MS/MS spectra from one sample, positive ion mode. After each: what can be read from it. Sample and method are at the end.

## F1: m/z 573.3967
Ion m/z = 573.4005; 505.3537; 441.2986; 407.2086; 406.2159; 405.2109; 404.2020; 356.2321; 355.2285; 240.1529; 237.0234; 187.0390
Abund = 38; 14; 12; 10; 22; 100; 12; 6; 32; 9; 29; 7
ion = C30H62NaO4S2+ (precursor); -; -; -; -; C18H38NaO4S2+; -; -; C18H36NaO3S+; -; C6H14NaO4S2+; -
Annotation: Ion formula probably C30H62NaO4S2+. Retention 2117 s.

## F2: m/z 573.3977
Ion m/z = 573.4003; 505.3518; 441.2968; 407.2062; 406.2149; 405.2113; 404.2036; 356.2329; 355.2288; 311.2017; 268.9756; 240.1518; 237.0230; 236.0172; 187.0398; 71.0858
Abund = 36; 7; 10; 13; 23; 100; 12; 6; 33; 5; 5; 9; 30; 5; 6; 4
ion = C30H62NaO4S2+ (precursor); -; -; -; -; C18H38NaO4S2+; -; -; C18H36NaO3S+; -; -; -; -; -; -; C5H11+
Annotation: Ion formula probably C30H62NaO4S2+. Retention 2119 s.

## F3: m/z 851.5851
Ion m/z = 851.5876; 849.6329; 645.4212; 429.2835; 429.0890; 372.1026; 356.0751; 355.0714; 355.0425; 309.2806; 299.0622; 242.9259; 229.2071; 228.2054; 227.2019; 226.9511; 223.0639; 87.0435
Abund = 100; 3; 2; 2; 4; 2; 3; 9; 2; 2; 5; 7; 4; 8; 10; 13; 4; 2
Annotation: The ion is C46H84NaO12+. This ion alone may not settle the call. Retention 2123 s.

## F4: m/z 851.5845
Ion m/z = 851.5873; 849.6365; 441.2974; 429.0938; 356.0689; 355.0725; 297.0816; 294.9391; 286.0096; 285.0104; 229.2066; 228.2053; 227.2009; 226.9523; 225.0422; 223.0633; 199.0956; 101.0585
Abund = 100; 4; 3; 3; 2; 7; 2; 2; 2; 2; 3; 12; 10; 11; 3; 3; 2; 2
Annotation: The ion is C46H84NaO12+. This ion alone may not settle the call. Retention 2126 s.

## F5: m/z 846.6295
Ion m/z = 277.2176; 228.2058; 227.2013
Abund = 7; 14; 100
ion = C18H29O2+; -; C14H27O2+
Annotation: [M+NH4]+ of C46H84O12; probably CCCCCCCCCCCC(=O)OCCOCCOCCOCCOCCOCCOCCOCCOCCOCCOc1ccc(CCCCCCCC)cc1 or a near isomer. Class: Benzene and substituted derivatives. Retention 2126 s.
Possible structures for C46H84O12 [M+NH4]+ (probability): CCCCCCCCCCCC(=O)OCCOCCOCCOCCOCCOCCOCCOCCOCCOCCOc1ccc(CCCCCCCC)cc1 0.75; other 0.25

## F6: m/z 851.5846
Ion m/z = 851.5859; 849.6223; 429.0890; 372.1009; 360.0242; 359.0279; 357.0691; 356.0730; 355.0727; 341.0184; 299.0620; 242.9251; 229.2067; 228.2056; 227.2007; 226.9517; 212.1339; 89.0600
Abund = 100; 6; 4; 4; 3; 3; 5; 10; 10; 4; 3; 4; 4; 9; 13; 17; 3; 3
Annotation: The ion is C46H84NaO12+. This ion alone may not settle the call. Retention 2127 s.

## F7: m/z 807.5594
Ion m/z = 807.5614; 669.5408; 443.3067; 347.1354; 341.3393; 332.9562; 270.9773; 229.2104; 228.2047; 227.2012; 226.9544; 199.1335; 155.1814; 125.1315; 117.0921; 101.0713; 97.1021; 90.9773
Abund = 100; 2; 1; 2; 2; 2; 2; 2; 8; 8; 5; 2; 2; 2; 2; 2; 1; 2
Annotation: The ion is C44H80NaO11+. This ion alone may not settle the call. Retention 2130 s.

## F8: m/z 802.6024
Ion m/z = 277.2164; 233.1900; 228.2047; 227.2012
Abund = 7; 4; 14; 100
ion = C18H29O2+; C16H25O+; -; C14H27O2+
Annotation: [M+NH4]+ of C44H80O11; probably CCCCCCCCCCCC(=O)OCCOCCOCCOCCOCCOCCOCCOCCOCCOc1ccc(CCCCCCCC)cc1 or a near isomer. Class: Benzene and substituted derivatives. Retention 2131 s.
Possible structures for C44H80O11 [M+NH4]+ (probability): CCCCCCCCCCCC(=O)OCCOCCOCCOCCOCCOCCOCCOCCOCCOc1ccc(CCCCCCCC)cc1 0.75; other 0.25

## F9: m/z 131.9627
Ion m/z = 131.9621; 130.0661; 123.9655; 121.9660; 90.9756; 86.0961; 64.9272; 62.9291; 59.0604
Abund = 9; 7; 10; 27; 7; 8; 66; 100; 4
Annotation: Reads as inorganic or metal-containing ion. Retention 2131 s.

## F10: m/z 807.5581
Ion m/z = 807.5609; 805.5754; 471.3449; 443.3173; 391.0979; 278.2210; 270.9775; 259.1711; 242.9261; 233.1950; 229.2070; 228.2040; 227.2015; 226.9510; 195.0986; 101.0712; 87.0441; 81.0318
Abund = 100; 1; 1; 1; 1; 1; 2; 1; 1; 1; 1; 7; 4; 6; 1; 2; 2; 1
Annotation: The ion is C44H80NaO11+. This ion alone may not settle the call. Retention 2132 s.

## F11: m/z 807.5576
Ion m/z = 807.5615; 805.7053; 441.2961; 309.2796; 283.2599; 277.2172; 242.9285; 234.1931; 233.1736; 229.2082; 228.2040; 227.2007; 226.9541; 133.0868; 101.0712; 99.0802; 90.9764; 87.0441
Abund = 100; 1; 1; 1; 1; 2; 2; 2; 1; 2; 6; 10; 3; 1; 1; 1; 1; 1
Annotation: The ion is C44H80NaO11+. This ion alone may not settle the call. Retention 2133 s.

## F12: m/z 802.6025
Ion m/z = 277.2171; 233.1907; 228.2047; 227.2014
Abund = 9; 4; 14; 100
ion = C18H29O2+; C16H25O+; -; C14H27O2+
Annotation: [M+NH4]+ of C44H80O11; probably CCCCCCCCCCCC(=O)OCCOCCOCCOCCOCCOCCOCCOCCOCCOc1ccc(CCCCCCCC)cc1 or a near isomer. Class: Benzene and substituted derivatives. Retention 2134 s.
Possible structures for C44H80O11 [M+NH4]+ (probability): CCCCCCCCCCCC(=O)OCCOCCOCCOCCOCCOCCOCCOCCOCCOc1ccc(CCCCCCCC)cc1 0.75; other 0.25

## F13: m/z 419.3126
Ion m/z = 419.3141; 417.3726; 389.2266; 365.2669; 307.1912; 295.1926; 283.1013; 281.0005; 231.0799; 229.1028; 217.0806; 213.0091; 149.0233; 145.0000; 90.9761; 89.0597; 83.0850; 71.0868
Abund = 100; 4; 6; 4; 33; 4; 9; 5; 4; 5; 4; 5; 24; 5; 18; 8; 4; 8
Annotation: Ion formula probably C24H44NaO4+. Retention 2135 s.

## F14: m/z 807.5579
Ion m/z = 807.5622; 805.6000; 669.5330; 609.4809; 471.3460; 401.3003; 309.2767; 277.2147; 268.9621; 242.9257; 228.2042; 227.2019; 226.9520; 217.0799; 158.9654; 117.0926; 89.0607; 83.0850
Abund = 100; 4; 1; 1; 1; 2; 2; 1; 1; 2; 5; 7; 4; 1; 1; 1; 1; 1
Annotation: The ion is C44H80NaO11+. This ion alone may not settle the call. Retention 2135 s.

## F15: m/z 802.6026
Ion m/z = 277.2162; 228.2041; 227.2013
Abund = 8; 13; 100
ion = C18H29O2+; -; C14H27O2+
Annotation: [M+NH4]+ of C44H80O11; probably CCCCCCCCCCCC(=O)OCCOCCOCCOCCOCCOCCOCCOCCOCCOc1ccc(CCCCCCCC)cc1 or a near isomer. Class: Benzene and substituted derivatives. Retention 2136 s.
Possible structures for C44H80O11 [M+NH4]+ (probability): CCCCCCCCCCCC(=O)OCCOCCOCCOCCOCCOCCOCCOCCOCCOc1ccc(CCCCCCCC)cc1 0.75; other 0.25

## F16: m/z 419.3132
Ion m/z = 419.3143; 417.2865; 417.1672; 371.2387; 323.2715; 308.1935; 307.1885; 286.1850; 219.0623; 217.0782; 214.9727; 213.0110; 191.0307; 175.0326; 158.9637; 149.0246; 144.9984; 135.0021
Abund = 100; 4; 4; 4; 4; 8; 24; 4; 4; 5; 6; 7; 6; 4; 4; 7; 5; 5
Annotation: Ion formula probably C24H44NaO4+. This scan alone may not settle the call. Retention 2136 s.

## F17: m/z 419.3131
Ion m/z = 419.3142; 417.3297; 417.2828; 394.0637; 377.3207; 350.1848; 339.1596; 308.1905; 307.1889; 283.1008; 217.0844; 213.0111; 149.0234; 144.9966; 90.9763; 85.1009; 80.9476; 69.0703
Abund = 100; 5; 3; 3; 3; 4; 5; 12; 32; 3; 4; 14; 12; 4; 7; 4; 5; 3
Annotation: Ion formula probably C24H44NaO4+. This scan alone may not settle the call. Retention 2138 s.

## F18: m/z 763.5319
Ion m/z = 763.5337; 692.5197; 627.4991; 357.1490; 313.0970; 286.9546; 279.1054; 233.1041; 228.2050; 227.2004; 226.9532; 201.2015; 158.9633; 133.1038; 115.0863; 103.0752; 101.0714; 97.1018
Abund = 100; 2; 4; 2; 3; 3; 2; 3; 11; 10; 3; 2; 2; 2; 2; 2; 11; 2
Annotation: The ion is C42H76NaO10+. This ion alone may not settle the call. Retention 2139 s.

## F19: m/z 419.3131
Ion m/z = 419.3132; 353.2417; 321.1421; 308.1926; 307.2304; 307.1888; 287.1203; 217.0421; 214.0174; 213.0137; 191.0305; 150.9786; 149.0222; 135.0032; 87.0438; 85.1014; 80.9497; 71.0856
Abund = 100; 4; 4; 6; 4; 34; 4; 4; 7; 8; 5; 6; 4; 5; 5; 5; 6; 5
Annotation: Ion formula probably C24H44NaO4+. This scan alone may not settle the call. Retention 2140 s.

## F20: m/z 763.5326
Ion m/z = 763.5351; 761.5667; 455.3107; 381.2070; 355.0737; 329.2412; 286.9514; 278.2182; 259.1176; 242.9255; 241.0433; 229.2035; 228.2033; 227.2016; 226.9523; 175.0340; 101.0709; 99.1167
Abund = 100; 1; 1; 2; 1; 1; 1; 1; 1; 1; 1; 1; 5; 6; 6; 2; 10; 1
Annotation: The ion is C42H76NaO10+. This ion alone may not settle the call. Retention 2140 s.

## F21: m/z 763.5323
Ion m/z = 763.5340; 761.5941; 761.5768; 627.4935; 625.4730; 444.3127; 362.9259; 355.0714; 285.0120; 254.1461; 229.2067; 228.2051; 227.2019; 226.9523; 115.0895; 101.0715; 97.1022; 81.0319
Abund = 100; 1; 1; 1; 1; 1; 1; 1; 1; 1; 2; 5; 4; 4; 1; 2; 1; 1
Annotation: The ion is C42H76NaO10+. This ion alone may not settle the call. Retention 2141 s.

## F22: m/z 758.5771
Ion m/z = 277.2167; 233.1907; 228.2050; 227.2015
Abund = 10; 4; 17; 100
ion = C18H29O2+; C16H25O+; -; C14H27O2+
Annotation: [M+NH4]+ of C42H76O10; probably CCCCCCCCCCCC(=O)OCCOCCOCCOCCOCCOCCOCCOCCOc1ccc(CCCCCCCC)cc1 or a near isomer. Class: Benzene and substituted derivatives. Retention 2141 s.
Possible structures for C42H76O10 [M+NH4]+ (probability): CCCCCCCCCCCC(=O)OCCOCCOCCOCCOCCOCCOCCOCCOc1ccc(CCCCCCCC)cc1 0.77; other 0.23

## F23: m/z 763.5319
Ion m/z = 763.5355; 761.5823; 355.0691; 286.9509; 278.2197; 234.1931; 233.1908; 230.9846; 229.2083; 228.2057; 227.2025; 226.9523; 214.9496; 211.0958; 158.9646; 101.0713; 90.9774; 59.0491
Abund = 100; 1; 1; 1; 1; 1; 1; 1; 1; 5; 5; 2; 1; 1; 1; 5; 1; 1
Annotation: The ion is C42H76NaO10+. This ion alone may not settle the call. Retention 2143 s.

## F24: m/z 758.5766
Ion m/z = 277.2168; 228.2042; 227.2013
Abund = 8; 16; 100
ion = C18H29O2+; -; C14H27O2+
Annotation: [M+NH4]+ of C42H76O10; probably CCCCCCCCCCCC(=O)OCCOCCOCCOCCOCCOCCOCCOCCOc1ccc(CCCCCCCC)cc1 or a near isomer. Class: Benzene and substituted derivatives. Retention 2143 s.
Possible structures for C42H76O10 [M+NH4]+ (probability): CCCCCCCCCCCC(=O)OCCOCCOCCOCCOCCOCCOCCOCCOc1ccc(CCCCCCCC)cc1 0.77; other 0.23

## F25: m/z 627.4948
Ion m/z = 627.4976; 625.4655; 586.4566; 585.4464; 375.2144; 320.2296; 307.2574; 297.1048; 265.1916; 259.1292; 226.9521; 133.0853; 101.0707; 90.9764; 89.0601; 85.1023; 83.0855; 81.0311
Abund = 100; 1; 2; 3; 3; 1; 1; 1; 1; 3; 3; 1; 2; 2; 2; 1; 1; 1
ion = C35H67N2O7+ (precursor); -; -; C32H61N2O7+; C17H31N2O7+; -; -; -; C15H25N2O2+; C11H19N2O5+; -; -; C4H9N2O+; -; -; C6H13+; C6H11+; -
Annotation: Ion formula probably C35H67N2O7+. The call may need more than this one scan. Retention 2146 s.

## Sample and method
Sample origin: Pseudomonas putida
Acquired on: maXis
Study design: Paired omics dataset of Pseudomonas, Streptomyces and Nocardia strains grown in different media, with medium controls and blanks. Metabolites were profiled by LC-MS for molecular networking.
Preparation in this study: Cultures grown in DMBgly, KsB, MM9 or R4 media; extracts analysed by LC-MS/MS on a maXis qTOF.
Strain: BW11M1
Medium: DMBgly
Study: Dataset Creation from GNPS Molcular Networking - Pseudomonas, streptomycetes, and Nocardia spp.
